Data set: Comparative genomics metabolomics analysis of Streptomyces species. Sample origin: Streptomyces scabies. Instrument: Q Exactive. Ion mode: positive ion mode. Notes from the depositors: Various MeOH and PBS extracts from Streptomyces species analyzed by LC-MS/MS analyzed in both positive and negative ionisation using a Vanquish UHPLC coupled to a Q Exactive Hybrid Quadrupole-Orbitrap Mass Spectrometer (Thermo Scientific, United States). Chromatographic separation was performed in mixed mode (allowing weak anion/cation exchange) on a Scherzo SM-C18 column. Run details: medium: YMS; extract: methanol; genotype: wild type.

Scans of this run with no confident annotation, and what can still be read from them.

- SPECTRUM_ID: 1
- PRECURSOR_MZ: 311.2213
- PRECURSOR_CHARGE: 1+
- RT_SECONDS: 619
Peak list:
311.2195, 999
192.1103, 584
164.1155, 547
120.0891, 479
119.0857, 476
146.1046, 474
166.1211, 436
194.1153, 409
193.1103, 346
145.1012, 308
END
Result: Small ions: 119.0857 C9H11+. No formula scored well. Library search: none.

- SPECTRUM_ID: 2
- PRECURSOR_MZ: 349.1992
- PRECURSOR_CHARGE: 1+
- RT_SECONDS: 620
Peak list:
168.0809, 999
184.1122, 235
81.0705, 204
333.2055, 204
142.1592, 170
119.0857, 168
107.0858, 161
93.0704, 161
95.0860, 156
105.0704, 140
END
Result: Small ions: 142.1592 C9H20N+, 119.0857 C9H11+, 107.0858 C8H11+, 105.0704 C8H9+, 95.0860 C7H11+, 93.0704 C7H9+. No formula scored well. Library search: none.

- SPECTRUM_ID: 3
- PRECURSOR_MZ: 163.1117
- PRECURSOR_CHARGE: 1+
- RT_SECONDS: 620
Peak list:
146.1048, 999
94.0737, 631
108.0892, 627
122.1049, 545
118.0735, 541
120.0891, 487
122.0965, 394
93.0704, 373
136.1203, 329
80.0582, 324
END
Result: C11H15O+; most likely C11H14O as [M+H]+. No structure assigned. Much of the strong signal is not assigned to this ion.

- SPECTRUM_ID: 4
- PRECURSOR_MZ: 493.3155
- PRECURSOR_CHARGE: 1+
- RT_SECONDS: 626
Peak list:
123.0807, 999 [C8H11O+]
95.0497, 459 [C6H7O+]
99.0808, 258 [C6H11O+]
171.1025, 226 [C9H15O3+]
113.0602, 225 [C6H9O2+]
95.0859, 215 [C7H11+]
107.0859, 209 [C8H11+]
109.0653, 194 [C7H9O+]
123.1170, 174 [C9H15+]
97.0654, 171 [C6H9O+]
END
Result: C28H45O7+; most likely C28H44O7 as [M+H]+. No structure assigned. (p = 0.83)

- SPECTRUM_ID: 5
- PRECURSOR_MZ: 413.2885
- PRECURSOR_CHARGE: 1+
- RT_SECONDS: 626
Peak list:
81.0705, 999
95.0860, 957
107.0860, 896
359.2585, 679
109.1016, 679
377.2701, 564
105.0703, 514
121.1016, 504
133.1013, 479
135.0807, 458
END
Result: Mass differences fit 3 H2O to 359.2585. Small ions: 135.0807 C9H11O+, 133.1013 C10H13+, 121.1016 C9H13+, 109.1016 C8H13+, 107.0860 C8H11+, 105.0703 C8H9+, 95.0860 C7H11+. No formula scored well. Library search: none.

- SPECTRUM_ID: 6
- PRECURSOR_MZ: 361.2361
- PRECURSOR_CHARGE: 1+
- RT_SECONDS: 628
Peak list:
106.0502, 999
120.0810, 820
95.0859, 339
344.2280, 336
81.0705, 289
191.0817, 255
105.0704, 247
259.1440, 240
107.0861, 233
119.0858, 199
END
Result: Small ions: 120.0810 C8H10N+, 119.0858 C9H11+, 107.0861 C8H11+, 106.0502 C3H8NO3+, 105.0704 C8H9+, 95.0859 C7H11+. Commonly read as 120.0810 (phenylalanine immonium), though other structures fit. No formula scored well. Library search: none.

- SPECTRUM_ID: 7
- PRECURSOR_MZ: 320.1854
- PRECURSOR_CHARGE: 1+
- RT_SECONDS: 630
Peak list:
190.0961, 999
189.0911, 631 [C12H13O2+ (C6H13NO2 lost)]
120.0811, 482 [C8H10N+]
86.0970, 353 [C5H12N+]
109.1016, 323 [C8H13+]
105.0703, 310 [C8H9+]
133.1013, 300 [C10H13+ (C8H13NO4 lost)]
166.0863, 294 [C9H12NO2+ (C9H14O2 lost)]
303.1570, 279
127.1119, 277 [C8H15O+ (C10H11NO3 lost)]
END
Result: C18H26NO4+; most likely C18H25NO4 as [M+H]+. No structure assigned. Class: Carboxylic acids and derivatives. (p = 0.96)

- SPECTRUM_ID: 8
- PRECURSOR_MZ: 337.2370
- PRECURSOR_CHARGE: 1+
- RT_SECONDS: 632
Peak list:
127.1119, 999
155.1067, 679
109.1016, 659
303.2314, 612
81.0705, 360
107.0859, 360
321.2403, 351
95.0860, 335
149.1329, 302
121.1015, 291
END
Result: Small ions: 155.1067 C9H15O2+, 149.1329 C11H17+, 127.1119 C8H15O+, 121.1015 C9H13+, 109.1016 C8H13+, 107.0859 C8H11+, 95.0860 C7H11+, 81.0705 C6H9+. No formula scored well. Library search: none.

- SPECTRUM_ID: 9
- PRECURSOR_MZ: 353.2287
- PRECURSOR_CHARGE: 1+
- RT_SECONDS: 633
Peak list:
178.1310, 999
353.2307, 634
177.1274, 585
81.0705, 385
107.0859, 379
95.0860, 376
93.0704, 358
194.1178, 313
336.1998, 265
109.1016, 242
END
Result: Small ions: 109.1016 C8H13+, 107.0859 C8H11+, 95.0860 C7H11+, 93.0704 C7H9+. No formula scored well. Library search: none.

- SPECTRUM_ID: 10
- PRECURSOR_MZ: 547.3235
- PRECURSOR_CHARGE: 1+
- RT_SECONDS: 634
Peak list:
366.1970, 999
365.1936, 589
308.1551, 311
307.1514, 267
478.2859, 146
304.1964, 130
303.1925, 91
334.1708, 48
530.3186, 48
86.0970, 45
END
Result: Ion formula probably C29H48NaO8+. This ion alone may not settle the call. Much of the strong signal is not assigned to this ion.

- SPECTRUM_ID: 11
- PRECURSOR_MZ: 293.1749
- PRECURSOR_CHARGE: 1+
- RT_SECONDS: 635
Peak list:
192.1101, 999
119.0857, 780 [C9H11+ (C8H14O4 lost)]
164.1152, 718
179.1431, 709 [C12H19O+ (C5H6O3 lost)]
209.1366, 679
163.1117, 540 [C11H15O+ (C6H10O3 lost)]
146.1046, 527
120.0891, 517
206.0699, 502
191.1068, 473 [C12H15O2+ (C5H10O2 lost)]
END
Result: Composition C17H25O4+; not identified further. A better scan would help confirm this. (p = 0.97)

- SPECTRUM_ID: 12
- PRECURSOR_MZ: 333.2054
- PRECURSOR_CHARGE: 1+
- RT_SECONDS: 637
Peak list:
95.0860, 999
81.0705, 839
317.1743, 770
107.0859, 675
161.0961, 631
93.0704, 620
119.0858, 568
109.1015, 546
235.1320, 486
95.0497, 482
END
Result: Small ions: 161.0961 C11H13O+, 119.0858 C9H11+, 109.1015 C8H13+, 107.0859 C8H11+, 95.0860 C7H11+, 95.0497 C6H7O+, 93.0704 C7H9+, 81.0705 C6H9+. No formula scored well. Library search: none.

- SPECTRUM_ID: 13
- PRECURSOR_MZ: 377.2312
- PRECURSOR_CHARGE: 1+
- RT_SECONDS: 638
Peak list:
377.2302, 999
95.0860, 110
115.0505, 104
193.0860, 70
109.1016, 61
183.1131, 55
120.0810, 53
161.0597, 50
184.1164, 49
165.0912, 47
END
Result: Small ions: 120.0810 C8H10N+, 115.0505 C4H7N2O2+, 109.1016 C8H13+, 95.0860 C7H11+. Commonly read as 120.0810 (phenylalanine immonium), though other structures fit. Formula candidates: C17H34ClN4O3+ 0.10. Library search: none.

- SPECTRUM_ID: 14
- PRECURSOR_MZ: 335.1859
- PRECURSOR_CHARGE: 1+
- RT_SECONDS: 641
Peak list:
236.0893, 999
95.0860, 464 [C7H11+]
81.0705, 442 [C6H9+]
98.9847, 404
233.1901, 364 [C16H25O+ (C3H2O4 lost)]
335.1840, 339 [C19H27O5+ (precursor)]
192.0996, 325
93.0704, 284 [C7H9+]
107.0859, 278 [C8H11+]
109.1014, 237 [C8H13+]
END
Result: Composition C19H27O5+; not identified further. This ion alone may not settle the call. (p = 0.92)

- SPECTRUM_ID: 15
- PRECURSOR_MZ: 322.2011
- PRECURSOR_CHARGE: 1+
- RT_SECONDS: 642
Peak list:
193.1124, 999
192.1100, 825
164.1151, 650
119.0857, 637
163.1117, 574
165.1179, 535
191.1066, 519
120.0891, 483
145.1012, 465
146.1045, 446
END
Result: Composition C18H28NO4+; not identified further. Much of the strong signal is not assigned to this ion.

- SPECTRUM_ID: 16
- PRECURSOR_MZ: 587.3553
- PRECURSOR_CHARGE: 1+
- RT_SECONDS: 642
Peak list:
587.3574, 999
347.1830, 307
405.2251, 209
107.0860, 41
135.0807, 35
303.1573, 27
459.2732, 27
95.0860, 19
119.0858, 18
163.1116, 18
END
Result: Small ions: 163.1116 C11H15O+, 135.0807 C9H11O+, 119.0858 C9H11+, 107.0860 C8H11+, 95.0860 C7H11+. Formula candidates: C27H56O11P+ 0.41; C32H52NaO8+ 0.20. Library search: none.

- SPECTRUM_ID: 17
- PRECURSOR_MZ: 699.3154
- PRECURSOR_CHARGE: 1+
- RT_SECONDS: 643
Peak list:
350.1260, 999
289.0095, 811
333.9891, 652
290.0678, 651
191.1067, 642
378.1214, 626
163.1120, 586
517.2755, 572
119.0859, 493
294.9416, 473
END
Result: Small ions: 163.1120 C11H15O+, 119.0859 C9H11+. No formula scored well. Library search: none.

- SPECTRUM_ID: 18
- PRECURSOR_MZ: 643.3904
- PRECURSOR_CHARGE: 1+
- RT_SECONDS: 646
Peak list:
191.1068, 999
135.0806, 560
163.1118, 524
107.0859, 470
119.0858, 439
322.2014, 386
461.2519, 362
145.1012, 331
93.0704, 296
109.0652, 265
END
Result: Small ions: 163.1118 C11H15O+, 145.1012 C11H13+, 135.0806 C9H11O+, 119.0858 C9H11+, 109.0652 C7H9O+, 107.0859 C8H11+, 93.0704 C7H9+. No formula scored well. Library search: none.

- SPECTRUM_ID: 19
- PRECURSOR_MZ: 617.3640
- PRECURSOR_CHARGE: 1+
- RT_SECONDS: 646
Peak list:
617.3657, 999 [C33H54NaO9+ (precursor)]
359.1828, 743 [C19H28NaO5+]
417.2246, 708 [C22H34NaO6+]
151.0731, 48 [C7H12NaO2+]
107.0859, 35 [C8H11+]
315.1559, 29
489.2819, 28
135.0804, 28
317.2083, 28
109.0652, 24
END
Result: Ion formula probably C33H54NaO9+. (p = 0.59)

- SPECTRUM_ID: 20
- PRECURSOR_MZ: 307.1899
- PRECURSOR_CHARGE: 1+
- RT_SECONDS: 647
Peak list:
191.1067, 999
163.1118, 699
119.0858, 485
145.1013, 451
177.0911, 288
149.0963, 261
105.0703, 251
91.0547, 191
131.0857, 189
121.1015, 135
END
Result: Small ions: 163.1118 C11H15O+, 149.0963 C10H13O+, 145.1013 C11H13+, 131.0857 C10H11+, 121.1015 C9H13+, 119.0858 C9H11+, 105.0703 C8H9+, 91.0547 C7H7+. Commonly read as 91.0547 (benzyl or tropylium), though other structures fit. No formula scored well. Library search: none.

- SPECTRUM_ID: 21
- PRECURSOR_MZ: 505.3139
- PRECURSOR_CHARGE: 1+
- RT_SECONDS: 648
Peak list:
505.3120, 999 [C27H46NaO7+ (precursor)]
305.1723, 468 [C16H26NaO4+]
247.1305, 202 [C13H20NaO3+]
95.0496, 102 [C6H7O+]
95.0860, 100 [C7H11+]
107.0860, 93 [C8H11+]
151.0733, 88 [C7H12NaO2+]
109.0650, 82 [C7H9O+]
359.2193, 73 [C20H32NaO4+ (C7H14O3 lost)]
93.0704, 71 [C7H9+]
END
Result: C27H46NaO7+; most likely C27H46O7 as [M+Na]+. No structure assigned. A better scan would help confirm this. (p = 0.77)

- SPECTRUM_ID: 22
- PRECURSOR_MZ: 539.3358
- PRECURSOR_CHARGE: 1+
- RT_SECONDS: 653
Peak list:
107.0859, 999 [C8H11+]
135.0806, 932 [C9H11O+]
95.0860, 683 [C7H11+]
93.0703, 640 [C7H9+]
119.0858, 594 [C9H11+]
83.0498, 582 [C5H7O+]
105.0702, 566 [C8H9+]
133.1013, 561 [C10H13+]
109.0651, 556 [C7H9O+]
123.0806, 539 [C8H11O+]
END
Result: Ion formula probably C33H47O6+. (p = 0.79)

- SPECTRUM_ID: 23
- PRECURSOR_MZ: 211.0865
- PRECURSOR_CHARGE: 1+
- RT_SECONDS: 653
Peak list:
211.0865, 999 [C13H11N2O+ (precursor)]
193.0760, 151 [C13H9N2+ (H2O lost)]
169.0760, 121 [C11H9N2+ (C2H2O lost)]
185.0709, 22 [C11H9N2O+ (C2H2 lost)]
167.0603, 7 [C11H7N2+ (C2H4O lost)]
END
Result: [M+H]+ of C13H10N2O, probably 1-acetyl beta carboline, CC(=O)c1nccc2c1[nH]c1ccccc12. (p = 0.74).
Candidates for C13H10N2O [M+H]+, with the chance of each: 1-acetyl beta carboline, CC(=O)c1nccc2c1[nH]c1ccccc12 (0.74) | 1-(9H-pyrido[3,4-b]indol-4-yl)ethanone, CC(=O)c1cncc2[nH]c3ccccc3c12 (0.05) | not listed (0.21)

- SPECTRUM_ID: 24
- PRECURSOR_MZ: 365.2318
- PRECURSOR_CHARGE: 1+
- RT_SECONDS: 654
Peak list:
185.1172, 999 [C10H17O3+ (C11H16O2 lost)]
139.1117, 674 [C9H15O+]
125.0962, 327 [C8H13O+]
121.1014, 320 [C9H13+]
95.0860, 292 [C7H11+]
167.1066, 207 [C10H15O2+ (C11H18O3 lost)]
81.0705, 186 [C6H9+]
107.0859, 177 [C8H11+]
109.1015, 162 [C8H13+]
109.0651, 133 [C7H9O+]
END
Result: Ion formula probably C21H33O5+. A better scan would help confirm this. (p = 0.80)

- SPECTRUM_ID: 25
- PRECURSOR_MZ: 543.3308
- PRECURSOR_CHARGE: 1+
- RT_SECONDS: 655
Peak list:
107.0859, 999 [C8H11+]
93.0704, 970 [C7H9+]
123.0806, 853 [C8H11O+]
95.0860, 799 [C7H11+]
133.1013, 770 [C10H13+]
109.0651, 686 [C7H9O+]
161.0960, 637 [C11H13O+]
119.0857, 618 [C9H11+]
105.0702, 549 [C8H9+]
83.0497, 547 [C5H7O+]
END
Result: Composition C32H47O7+; not identified further. A better scan would help confirm this. (p = 0.96)

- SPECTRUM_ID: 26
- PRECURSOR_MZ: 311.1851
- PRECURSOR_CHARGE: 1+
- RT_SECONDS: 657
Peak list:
209.1171, 999 [C12H17O3+ (C5H10O2 lost)]
237.1120, 795 [C13H17O4+ (C4H10O lost)]
255.1225, 173 [C13H19O5+ (C4H8 lost)]
153.0546, 145 [C8H9O3+ (C9H18O2 lost)]
111.0443, 98 [C6H7O2+]
191.1066, 87 [C12H15O2+ (C5H12O3 lost)]
293.1747, 77 [C17H25O4+ (H2O lost)]
311.1853, 65 [C17H27O5+ (precursor)]
181.1221, 63 [C11H17O2+ (C6H10O3 lost)]
181.0494, 46 [C9H9O4+ (C8H18O lost)]
END
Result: C17H27O5+; most likely C17H26O5 as [M+H]+. No structure assigned. (p = 0.89)

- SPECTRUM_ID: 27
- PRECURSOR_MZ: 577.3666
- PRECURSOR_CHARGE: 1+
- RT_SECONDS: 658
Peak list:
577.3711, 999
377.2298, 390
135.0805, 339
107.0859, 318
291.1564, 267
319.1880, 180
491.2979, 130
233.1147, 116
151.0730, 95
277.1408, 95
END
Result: Small ions: 135.0805 C9H11O+, 107.0859 C8H11+. No formula scored well. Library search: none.

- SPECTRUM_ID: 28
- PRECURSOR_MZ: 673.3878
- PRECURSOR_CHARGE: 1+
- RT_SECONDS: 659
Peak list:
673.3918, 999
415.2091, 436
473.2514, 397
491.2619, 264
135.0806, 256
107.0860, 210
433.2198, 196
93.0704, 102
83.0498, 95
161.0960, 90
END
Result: Small ions: 161.0960 C11H13O+, 135.0806 C9H11O+, 107.0860 C8H11+, 93.0704 C7H9+, 83.0498 C5H7O+. No formula scored well. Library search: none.

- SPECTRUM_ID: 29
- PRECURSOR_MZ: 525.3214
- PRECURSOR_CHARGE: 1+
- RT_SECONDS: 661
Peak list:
135.0805, 999 [C9H11O+]
107.0860, 863 [C8H11+]
134.0271, 574
109.0651, 439 [C7H9O+]
95.0861, 412 [C7H11+]
161.0962, 381 [C11H13O+]
345.2057, 374 [C21H29O4+ (C11H16O2 lost)]
81.0705, 351 [C6H9+]
119.0857, 335 [C9H11+]
93.0703, 329 [C7H9+]
END
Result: Ion formula probably C32H45O6+. (p = 0.61)

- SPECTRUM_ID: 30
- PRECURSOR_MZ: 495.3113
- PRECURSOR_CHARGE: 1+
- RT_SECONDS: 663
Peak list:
135.0805, 999 [C9H11O+]
107.0859, 914 [C8H11+]
161.0961, 468 [C11H13O+]
133.1014, 461 [C10H13+]
119.0857, 395 [C9H11+]
105.0703, 384 [C8H9+]
93.0704, 339 [C7H9+]
495.3085, 339 [C31H43O5+ (precursor)]
331.1903, 320 [C20H27O4+ (C11H16O lost)]
95.0860, 309 [C7H11+]
END
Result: Ion formula probably C31H43O5+. (p = 0.81)

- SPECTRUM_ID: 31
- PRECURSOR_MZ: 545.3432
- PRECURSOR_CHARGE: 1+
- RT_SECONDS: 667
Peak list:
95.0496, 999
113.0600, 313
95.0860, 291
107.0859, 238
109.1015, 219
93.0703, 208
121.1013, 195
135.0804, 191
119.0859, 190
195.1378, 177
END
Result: Small ions: 135.0804 C9H11O+, 121.1013 C9H13+, 119.0859 C9H11+, 113.0600 C6H9O2+, 109.1015 C8H13+, 107.0859 C8H11+, 95.0860 C7H11+, 95.0496 C6H7O+, 93.0703 C7H9+. No formula scored well. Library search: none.

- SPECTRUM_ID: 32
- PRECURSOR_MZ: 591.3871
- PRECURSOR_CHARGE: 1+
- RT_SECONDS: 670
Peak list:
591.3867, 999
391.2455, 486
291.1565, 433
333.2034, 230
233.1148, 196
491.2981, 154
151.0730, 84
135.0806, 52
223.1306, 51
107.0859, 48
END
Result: Small ions: 135.0806 C9H11O+, 107.0859 C8H11+. Formula candidates: C32H56NaO8+ 0.41. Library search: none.

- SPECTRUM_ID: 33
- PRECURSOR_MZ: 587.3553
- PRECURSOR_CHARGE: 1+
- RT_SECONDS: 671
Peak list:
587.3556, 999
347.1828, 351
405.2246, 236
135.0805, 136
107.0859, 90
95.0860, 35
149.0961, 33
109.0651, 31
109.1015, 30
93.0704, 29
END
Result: Small ions: 149.0961 C10H13O+, 135.0805 C9H11O+, 109.1015 C8H13+, 109.0651 C7H9O+, 107.0859 C8H11+, 95.0860 C7H11+, 93.0704 C7H9+. Formula candidates: C27H56O11P+ 0.32; C32H52NaO8+ 0.17. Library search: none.

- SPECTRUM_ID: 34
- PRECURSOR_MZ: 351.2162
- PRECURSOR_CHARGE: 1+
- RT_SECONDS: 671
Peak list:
171.1017, 999 [C9H15O3+ (C11H16O2 lost)]
125.0963, 668 [C8H13O+]
263.0814, 279
107.0859, 262 [C8H11+]
111.0808, 180 [C7H11O+]
153.0911, 167 [C9H13O2+ (C11H18O3 lost)]
95.0860, 131 [C7H11+]
93.0704, 126 [C7H9+]
291.0762, 121
83.0861, 115 [C6H11+]
END
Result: C20H31O5+; most likely C20H30O5 as [M+H]+. No structure assigned. (p = 0.76)
